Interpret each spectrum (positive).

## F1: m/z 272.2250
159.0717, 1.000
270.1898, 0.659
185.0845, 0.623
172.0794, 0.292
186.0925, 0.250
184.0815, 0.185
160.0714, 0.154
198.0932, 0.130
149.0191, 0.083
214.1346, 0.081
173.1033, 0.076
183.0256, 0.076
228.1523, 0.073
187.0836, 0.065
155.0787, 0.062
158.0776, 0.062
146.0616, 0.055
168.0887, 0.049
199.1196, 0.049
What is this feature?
Tentative composition C15H30NO3+. A better scan would help confirm this. Much of the strong signal is not assigned to this ion. Observed at 3.5 min.

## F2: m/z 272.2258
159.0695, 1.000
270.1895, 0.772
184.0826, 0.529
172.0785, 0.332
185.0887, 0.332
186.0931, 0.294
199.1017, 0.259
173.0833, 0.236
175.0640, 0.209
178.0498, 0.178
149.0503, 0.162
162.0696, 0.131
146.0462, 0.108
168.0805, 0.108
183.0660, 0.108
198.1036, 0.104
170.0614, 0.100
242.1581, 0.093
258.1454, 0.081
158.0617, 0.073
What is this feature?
Tentative composition C15H30NO3+. A better scan would help confirm this. Much of the strong signal is not assigned to this ion. Observed at 3.6 min.

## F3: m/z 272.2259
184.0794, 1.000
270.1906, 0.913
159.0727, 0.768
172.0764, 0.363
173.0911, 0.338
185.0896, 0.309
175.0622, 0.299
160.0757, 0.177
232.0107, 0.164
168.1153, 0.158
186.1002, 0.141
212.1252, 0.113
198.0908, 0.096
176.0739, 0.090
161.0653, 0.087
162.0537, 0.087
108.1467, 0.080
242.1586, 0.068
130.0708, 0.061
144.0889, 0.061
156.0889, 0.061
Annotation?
Tentative composition C15H30NO3+. A better scan would help confirm this. Much of the strong signal is not assigned to this ion. Observed at 3.6 min.

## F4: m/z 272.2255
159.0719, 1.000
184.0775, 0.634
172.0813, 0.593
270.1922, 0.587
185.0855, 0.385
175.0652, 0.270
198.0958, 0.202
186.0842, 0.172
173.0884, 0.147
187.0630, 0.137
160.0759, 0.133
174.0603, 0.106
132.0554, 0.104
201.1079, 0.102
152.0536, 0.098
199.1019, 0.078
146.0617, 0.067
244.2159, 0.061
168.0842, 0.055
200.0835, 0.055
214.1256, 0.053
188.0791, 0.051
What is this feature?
Tentative composition C15H30NO3+. A better scan would help confirm this. Observed at 4.5 min.

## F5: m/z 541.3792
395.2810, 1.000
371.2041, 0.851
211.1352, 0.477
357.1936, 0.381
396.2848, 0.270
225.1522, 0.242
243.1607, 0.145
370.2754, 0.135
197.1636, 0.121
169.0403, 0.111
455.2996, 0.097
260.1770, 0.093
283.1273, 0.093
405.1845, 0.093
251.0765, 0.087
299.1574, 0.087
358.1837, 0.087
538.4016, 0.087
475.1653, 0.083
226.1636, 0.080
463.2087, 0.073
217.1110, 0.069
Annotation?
Tentative composition C30H53O8+. Another ion of the same compound would help confirm this. Observed at 5.4 min.

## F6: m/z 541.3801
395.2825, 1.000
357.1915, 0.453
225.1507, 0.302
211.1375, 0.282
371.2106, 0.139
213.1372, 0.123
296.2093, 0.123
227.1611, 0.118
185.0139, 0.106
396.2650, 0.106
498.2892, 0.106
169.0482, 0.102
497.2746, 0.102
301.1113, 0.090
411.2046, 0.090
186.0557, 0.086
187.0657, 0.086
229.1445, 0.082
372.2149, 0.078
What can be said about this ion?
Tentative composition C30H53O8+. Another ion of the same compound would help confirm this. Observed at 5.5 min.

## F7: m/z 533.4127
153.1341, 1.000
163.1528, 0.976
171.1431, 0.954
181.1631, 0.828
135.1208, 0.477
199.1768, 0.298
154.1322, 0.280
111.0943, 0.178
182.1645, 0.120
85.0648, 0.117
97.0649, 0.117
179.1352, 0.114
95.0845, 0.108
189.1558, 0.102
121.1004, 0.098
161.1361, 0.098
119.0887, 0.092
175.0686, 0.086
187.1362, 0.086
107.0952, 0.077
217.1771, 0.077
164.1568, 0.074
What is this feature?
Tentative composition C33H55O5+. What was isolated is the M+2 isotope of that ion. Observed at 5.6 min.

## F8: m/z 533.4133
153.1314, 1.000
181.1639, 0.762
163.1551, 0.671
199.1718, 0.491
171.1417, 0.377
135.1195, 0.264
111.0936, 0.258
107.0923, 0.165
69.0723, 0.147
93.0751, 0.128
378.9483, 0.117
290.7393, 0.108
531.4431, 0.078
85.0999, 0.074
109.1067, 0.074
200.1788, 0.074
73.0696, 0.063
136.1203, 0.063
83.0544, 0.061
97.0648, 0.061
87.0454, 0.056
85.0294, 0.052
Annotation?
Tentative composition C33H55O5+. What was isolated is the M+2 isotope of that ion. Observed at 5.7 min.

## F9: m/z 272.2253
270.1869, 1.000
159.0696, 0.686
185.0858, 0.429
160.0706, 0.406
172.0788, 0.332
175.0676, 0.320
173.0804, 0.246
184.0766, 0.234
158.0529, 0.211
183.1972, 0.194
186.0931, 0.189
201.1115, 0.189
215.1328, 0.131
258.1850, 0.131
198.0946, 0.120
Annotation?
Tentative composition C15H30NO3+. A better scan would help confirm this. Much of the strong signal is not assigned to this ion. Observed at 7.1 min.

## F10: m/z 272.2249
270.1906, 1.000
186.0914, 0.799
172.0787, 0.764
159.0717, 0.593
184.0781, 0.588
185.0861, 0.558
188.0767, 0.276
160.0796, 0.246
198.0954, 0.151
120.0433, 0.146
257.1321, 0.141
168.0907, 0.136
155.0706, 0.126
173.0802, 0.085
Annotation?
Tentative composition C15H30NO3+. A better scan would help confirm this. Much of the strong signal is not assigned to this ion. Observed at 7.1 min.

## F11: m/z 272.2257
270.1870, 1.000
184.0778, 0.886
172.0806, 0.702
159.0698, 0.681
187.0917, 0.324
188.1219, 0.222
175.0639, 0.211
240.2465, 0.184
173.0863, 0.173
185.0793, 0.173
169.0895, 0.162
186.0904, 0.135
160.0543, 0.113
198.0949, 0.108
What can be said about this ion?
Tentative composition C15H30NO3+. A better scan would help confirm this. Much of the strong signal is not assigned to this ion. Observed at 7.2 min.

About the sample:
Sample origin: Pseudomonas aeruginosa
MS platform: microTOF LC
This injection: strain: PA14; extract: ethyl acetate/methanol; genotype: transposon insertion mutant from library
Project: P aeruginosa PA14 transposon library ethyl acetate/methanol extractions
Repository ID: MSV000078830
